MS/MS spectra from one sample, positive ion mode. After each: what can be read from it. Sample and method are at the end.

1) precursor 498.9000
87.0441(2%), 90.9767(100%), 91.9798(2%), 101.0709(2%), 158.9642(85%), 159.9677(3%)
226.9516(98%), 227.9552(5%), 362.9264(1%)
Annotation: Reads as salt cluster ion (C7H3O10F6Na6+). Retention time: 12.7 min.

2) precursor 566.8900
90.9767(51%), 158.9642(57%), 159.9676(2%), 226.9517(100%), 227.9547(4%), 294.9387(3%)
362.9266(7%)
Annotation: Reads as inorganic or metal-containing ion. Retention time: 12.7 min.

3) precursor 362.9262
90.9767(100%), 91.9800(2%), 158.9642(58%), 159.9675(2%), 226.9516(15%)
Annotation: Reads as salt cluster ion (C5H5O10Na6+). Retention time: 12.7 min.

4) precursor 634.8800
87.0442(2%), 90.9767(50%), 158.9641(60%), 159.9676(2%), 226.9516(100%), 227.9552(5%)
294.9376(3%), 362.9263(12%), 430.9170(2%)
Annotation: Reads as inorganic or metal-containing ion. Retention time: 12.7 min.

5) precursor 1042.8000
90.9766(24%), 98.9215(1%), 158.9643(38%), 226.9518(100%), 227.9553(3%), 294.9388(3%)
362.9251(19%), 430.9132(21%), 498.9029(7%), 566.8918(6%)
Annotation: Reads as salt cluster ion (C15H11O26F6Na14+). Retention time: 12.7 min.

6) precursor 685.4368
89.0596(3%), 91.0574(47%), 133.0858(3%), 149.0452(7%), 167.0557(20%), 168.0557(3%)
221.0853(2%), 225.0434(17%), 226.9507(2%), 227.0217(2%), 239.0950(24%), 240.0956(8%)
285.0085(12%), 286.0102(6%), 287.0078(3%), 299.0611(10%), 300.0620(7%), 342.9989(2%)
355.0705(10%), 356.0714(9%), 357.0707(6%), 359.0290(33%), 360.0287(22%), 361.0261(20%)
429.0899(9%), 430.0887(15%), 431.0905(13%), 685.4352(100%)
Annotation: Reads as siloxane background ion. This scan alone may not settle the call. Retention time: 12.7 min.

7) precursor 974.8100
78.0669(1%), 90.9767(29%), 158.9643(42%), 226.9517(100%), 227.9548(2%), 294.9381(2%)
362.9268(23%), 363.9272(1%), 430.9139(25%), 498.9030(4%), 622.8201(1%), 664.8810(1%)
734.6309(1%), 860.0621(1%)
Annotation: Reads as salt cluster ion (C14H10O24F6Na13+). Retention time: 12.7 min.

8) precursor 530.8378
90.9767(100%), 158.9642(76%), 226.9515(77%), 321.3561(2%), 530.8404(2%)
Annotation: Reads as salt cluster ion (C5H9O12Cl2Na7K+). Retention time: 12.7 min.

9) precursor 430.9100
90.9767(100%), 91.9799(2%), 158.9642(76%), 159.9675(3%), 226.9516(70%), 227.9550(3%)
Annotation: Reads as inorganic or metal-containing ion. Retention time: 12.7 min.

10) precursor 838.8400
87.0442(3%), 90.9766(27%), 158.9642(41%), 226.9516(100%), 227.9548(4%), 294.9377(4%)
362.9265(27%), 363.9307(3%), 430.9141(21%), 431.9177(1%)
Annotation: Reads as salt cluster ion (C12H8O20F6Na11+). This scan alone may not settle the call. Retention time: 12.8 min.

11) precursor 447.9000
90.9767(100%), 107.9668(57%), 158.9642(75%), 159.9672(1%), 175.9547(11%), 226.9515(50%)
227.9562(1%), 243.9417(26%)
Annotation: Reads as inorganic or metal-containing ion. Retention time: 12.8 min.

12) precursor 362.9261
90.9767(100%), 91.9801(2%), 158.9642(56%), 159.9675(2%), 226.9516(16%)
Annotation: Reads as salt cluster ion (C5H5O10Na6+). Retention time: 12.8 min.

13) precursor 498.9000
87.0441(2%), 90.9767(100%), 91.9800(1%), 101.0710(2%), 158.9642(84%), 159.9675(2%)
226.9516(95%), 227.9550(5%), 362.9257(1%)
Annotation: Reads as salt cluster ion (C7H3O10F6Na6+). Retention time: 12.8 min.

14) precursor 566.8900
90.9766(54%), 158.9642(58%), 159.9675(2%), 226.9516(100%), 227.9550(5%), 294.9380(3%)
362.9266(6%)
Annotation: Reads as inorganic or metal-containing ion. Retention time: 12.8 min.

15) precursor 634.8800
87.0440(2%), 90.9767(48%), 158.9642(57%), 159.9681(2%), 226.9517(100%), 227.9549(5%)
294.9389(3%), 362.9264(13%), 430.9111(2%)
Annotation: Reads as inorganic or metal-containing ion. Retention time: 12.8 min.

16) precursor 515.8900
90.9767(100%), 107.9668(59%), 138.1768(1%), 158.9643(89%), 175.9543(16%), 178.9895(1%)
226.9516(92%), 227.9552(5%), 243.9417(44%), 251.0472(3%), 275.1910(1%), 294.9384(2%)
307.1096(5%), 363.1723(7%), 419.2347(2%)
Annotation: Reads as inorganic or metal-containing ion. Retention time: 12.8 min.

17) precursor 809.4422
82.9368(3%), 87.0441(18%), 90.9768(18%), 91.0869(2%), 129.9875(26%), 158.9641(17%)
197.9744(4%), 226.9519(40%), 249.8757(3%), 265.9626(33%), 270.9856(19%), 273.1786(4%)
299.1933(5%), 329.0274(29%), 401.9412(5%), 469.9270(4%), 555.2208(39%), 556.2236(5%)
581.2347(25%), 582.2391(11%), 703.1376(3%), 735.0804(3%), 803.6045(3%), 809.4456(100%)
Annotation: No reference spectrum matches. Formula: undetermined. Retention time: 12.8 min.

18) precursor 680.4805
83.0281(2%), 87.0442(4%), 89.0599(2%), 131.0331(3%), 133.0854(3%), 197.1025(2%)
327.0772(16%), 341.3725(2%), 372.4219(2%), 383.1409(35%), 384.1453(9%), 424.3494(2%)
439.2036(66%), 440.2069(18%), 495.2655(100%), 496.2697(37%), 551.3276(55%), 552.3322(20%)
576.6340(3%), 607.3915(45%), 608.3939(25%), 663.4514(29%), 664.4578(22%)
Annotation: Likely Tris(2,4-di-tert-butylphenyl)phosphate, CC(C)(C)c1ccc(OP(=O)(Oc2ccc(C(C)(C)C)cc2C(C)(C)C)Oc2ccc(C(C)(C)C)cc2C(C)(C)C)c(C(C)(C)C)c1 (C42H63O4P, [M+NH4]+). Class: Organic phosphoric acids and derivatives. Retention time: 12.8 min.
Ranked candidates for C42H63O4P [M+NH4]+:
Tris(2,4-di-tert-butylphenyl)phosphate, CC(C)(C)c1ccc(OP(=O)(Oc2ccc(C(C)(C)C)cc2C(C)(C)C)Oc2ccc(C(C)(C)C)cc2C(C)(C)C)c(C(C)(C)C)c1: 86%
not listed: 14%
Assigned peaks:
m/z 664.4578 C42H65O4P+•
m/z 663.4514 C42H64O4P+ (loss of NH3)
m/z 607.3915 C38H56O4P+ (loss of C4H11N)
m/z 551.3276 C34H48O4P+
m/z 495.2655 C30H40O4P+
m/z 439.2036 C26H32O4P+
m/z 383.1409 C22H24O4P+
m/z 327.0772 C18H16O4P+

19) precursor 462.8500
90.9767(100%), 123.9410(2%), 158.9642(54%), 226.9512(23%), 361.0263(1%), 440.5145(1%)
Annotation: Reads as salt cluster ion (C4H8O10Cl2Na6K+). Retention time: 12.8 min.

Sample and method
Instrument: Q Exactive
Sample metadata: run type: blank; method: positive mode
Title: Marine DOM Hawaii K-Bay Survey
